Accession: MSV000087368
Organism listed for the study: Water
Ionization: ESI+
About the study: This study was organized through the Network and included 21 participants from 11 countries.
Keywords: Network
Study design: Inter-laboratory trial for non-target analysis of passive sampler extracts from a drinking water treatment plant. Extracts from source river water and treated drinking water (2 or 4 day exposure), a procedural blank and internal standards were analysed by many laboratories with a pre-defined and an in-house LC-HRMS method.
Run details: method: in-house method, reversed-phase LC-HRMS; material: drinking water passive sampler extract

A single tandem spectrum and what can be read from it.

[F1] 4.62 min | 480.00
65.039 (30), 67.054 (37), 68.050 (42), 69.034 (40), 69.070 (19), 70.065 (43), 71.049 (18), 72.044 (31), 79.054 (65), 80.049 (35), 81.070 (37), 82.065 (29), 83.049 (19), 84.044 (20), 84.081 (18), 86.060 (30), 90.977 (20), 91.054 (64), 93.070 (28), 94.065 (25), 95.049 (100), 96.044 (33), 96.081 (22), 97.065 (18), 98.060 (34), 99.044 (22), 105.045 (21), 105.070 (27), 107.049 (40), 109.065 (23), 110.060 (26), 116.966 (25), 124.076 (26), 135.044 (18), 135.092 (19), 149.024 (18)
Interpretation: Fragments with one fitting formula: 135.092 C8H11N2+, 124.076 C7H10NO+, 110.060 C6H8NO+, 109.065 C7H9O+, 107.049 C7H7O+, 105.070 C8H9+, 105.045 C6H5N2+, 99.044 C5H7O2+, 98.060 C5H8NO+, 97.065 C6H9O+, 96.081 C6H10N+, 96.044 C5H6NO+, 95.049 C6H7O+, 94.065 C6H8N+, 93.070 C7H9+, 91.054 C7H7+, 86.060 C4H8NO+, 84.081 C5H10N+, 84.044 C4H6NO+, 83.049 C5H7O+, 82.065 C5H8N+, 81.070 C6H9+, 80.049 C5H6N+, 79.054 C6H7+, 72.044 C3H6NO+, 71.049 C4H7O+, 70.065 C4H8N+, 69.070 C5H9+, 69.034 C4H5O+, 68.050 C4H6N+, 67.054 C5H7+, 65.039 C5H5+. Commonly read as 91.054 (benzyl or tropylium), 84.081 (lysine or pipecolate immonium), 84.044 (glutamate or glutamine fragment), though other structures fit.
